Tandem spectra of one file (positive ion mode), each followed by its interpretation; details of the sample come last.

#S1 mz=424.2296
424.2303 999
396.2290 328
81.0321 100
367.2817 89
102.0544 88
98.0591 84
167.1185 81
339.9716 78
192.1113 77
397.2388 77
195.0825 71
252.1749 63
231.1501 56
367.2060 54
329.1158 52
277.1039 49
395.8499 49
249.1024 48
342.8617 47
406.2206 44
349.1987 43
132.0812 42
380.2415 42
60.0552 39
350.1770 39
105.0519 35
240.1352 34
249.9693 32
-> Precursor loses C2H5NO2 to 349.1987. Fragments with one fitting formula: 132.0812 C9H10N+, 102.0544 C4H8NO2+. No confident formula. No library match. Eluted at 307 s.

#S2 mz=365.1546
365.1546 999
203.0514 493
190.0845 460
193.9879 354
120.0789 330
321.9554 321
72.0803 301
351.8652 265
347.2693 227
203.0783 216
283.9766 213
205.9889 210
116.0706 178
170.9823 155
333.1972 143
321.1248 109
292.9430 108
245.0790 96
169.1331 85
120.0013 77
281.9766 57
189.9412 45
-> Fragments with one fitting formula: 169.1331 C9H17N2O+, 116.0706 C5H10NO2+, 72.0803 C4H10N+. No confident formula. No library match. Eluted at 311 s.

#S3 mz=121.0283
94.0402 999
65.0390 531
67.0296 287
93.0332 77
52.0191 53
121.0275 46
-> Ion formula C7H5O2+; adduct and structure open. Eluted at 313 s.

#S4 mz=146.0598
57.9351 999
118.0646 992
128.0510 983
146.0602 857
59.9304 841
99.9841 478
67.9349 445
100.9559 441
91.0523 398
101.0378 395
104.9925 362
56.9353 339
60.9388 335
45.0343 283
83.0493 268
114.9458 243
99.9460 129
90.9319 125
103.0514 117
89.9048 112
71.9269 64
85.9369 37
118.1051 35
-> Tentative composition C9H8NO+. Much of the strong signal is not assigned to this ion. Eluted at 314 s.

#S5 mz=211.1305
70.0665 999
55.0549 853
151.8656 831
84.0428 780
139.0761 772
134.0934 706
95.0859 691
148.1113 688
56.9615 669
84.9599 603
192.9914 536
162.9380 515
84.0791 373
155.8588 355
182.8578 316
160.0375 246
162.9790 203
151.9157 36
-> Fragments with one fitting formula: 148.1113 C10H14N+, 55.0549 C4H7+. No confident formula. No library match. Eluted at 315 s.

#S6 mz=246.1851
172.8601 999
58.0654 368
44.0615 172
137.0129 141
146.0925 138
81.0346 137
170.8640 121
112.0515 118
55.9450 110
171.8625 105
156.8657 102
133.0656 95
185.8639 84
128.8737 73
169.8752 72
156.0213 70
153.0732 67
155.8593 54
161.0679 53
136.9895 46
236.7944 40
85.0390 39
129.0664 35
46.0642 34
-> Tentative composition C16H24NO+. Much of the strong signal is not assigned to this ion. Eluted at 315 s.

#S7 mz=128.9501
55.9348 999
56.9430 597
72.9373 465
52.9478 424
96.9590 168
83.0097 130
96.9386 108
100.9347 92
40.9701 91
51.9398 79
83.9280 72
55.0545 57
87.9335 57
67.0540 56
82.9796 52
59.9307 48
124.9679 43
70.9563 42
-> Likely inorganic or metal-containing ion. Estimated probability 0.80. Eluted at 317 s.

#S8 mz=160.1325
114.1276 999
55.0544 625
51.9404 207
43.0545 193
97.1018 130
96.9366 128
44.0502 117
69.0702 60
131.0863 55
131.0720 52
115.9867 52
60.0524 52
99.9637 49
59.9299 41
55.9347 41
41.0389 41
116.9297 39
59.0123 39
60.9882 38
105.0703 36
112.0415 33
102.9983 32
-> Precursor loses CH2O2 to 114.1276. Tentative formulas, best first: C8H18NO2+, score 0.64. If right, neutral C8H17NO2, [M+H]+. If C8H18NO2+: main product ions: 114.1276 C7H16N+, 97.1018 C7H13+, 69.0702 C5H9+, 55.0544 C4H7+, 44.0502 C2H6N+, 43.0545 C3H7+, 41.0389 C3H5+. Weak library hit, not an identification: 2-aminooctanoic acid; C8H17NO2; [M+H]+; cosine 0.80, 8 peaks. Eluted at 318 s.

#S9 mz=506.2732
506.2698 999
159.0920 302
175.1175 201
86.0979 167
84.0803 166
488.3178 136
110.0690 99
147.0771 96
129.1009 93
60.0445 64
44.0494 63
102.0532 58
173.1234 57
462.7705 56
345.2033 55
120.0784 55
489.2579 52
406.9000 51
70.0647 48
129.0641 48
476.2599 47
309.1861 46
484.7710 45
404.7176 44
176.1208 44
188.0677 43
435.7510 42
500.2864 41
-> Fragments with one fitting formula: 84.0803 C5H10N+, 70.0647 C4H8N+, 60.0445 C2H6NO+, 44.0494 C2H6N+. Commonly read as 84.0803 (lysine or pipecolate immonium), 70.0647 (proline immonium), though other structures fit. No confident formula. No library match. Eluted at 321 s.

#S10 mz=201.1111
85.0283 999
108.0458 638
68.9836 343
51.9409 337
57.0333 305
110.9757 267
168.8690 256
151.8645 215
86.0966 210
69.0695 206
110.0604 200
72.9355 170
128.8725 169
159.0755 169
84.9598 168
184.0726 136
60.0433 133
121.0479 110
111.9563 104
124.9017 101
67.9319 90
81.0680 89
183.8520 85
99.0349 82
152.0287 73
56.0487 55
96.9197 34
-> Precursor loses C5H8O4 to 69.0695. Fragments with one fitting formula: 159.0755 C6H11N2O3+, 85.0283 C4H5O2+, 69.0695 C5H9+, 57.0333 C3H5O+, 56.0487 C3H6N+. No confident formula. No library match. Eluted at 323 s.

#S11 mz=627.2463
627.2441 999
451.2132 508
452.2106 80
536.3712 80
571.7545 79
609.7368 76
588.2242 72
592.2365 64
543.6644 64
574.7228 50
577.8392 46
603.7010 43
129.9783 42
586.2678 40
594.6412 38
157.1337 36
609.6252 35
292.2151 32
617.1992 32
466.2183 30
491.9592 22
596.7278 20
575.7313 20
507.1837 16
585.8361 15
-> Precursor loses C6H8O6 to 451.2132. Fragments with one fitting formula: 157.1337 C8H17N2O+. No confident formula. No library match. Eluted at 324 s.

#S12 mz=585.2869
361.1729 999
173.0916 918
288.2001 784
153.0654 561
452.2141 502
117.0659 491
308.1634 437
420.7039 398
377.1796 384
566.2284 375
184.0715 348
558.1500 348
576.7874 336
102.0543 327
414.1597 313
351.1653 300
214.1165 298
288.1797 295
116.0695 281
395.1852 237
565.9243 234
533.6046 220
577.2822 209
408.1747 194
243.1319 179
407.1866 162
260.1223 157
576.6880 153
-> Fragments with one fitting formula: 173.0916 C7H13N2O3+, 117.0659 C4H9N2O2+, 102.0543 C4H8NO2+. No confident formula. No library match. Eluted at 327 s.

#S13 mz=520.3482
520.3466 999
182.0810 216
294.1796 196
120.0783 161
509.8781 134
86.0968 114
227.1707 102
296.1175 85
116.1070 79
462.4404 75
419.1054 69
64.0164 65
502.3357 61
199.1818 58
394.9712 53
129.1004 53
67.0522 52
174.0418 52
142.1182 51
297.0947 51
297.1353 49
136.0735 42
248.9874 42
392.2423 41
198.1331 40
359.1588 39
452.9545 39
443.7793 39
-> Tentative composition C27H46N5O5+. Eluted at 331 s.

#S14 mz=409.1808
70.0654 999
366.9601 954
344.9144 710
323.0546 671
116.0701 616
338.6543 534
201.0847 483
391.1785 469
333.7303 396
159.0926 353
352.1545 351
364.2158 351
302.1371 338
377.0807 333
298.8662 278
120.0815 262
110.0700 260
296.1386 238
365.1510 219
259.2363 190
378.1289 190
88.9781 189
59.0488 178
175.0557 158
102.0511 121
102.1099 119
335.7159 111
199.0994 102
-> Fragments with one fitting formula: 116.0701 C5H10NO2+, 70.0654 C4H8N+, 59.0488 C3H7O+. Commonly read as 70.0654 (proline immonium), though other structures fit. No confident formula. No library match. Eluted at 332 s.

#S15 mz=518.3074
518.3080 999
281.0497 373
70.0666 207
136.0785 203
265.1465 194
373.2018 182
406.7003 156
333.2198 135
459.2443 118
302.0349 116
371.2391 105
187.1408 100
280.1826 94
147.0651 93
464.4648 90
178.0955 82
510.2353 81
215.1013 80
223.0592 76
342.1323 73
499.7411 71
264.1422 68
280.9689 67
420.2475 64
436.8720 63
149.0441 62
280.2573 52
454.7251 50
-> No confident formula. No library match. Eluted at 332 s.

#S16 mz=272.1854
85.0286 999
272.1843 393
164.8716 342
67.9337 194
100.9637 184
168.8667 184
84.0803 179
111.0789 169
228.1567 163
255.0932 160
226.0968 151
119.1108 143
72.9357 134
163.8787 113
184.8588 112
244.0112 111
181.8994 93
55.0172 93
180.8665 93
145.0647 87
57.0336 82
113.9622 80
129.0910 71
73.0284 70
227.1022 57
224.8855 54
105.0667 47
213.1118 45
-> C14H26NO4+; most likely C14H25NO4 as [M+H]+. No structure assigned. Much of the strong signal is not assigned to this ion. Eluted at 337 s.

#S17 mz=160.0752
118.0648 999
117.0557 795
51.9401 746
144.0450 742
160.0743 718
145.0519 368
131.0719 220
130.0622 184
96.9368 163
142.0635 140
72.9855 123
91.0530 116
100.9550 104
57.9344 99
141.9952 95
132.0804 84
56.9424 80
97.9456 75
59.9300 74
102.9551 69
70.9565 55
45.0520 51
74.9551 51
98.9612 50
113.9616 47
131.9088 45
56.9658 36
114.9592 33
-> Ion formula C10H10NO+; adduct and structure open. Eluted at 341 s.

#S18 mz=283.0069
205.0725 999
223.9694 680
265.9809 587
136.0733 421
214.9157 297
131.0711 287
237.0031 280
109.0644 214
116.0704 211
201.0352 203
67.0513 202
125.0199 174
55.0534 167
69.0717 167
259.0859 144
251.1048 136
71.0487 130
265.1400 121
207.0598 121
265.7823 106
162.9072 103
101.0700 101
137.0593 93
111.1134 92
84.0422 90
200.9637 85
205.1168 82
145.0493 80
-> Tentative composition C11H12BrN2O2+. This ion alone may not settle the call. Much of the strong signal is not assigned to this ion. Eluted at 342 s.

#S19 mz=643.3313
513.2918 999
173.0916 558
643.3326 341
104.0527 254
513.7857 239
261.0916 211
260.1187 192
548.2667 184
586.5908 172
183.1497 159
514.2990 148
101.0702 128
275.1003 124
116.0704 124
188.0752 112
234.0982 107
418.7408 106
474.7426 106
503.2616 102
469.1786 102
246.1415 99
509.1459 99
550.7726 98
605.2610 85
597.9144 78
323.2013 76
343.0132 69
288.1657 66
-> Fragments with one fitting formula: 173.0916 C7H13N2O3+, 116.0704 C5H10NO2+, 101.0702 C4H9N2O+. No confident formula. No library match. Eluted at 343 s.

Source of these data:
Organism or sample type: Homo sapiens
Instrument: 6545 Q-TOF LC/MS
Method: reversed-phase LC
Dose: 5 uL injection
Data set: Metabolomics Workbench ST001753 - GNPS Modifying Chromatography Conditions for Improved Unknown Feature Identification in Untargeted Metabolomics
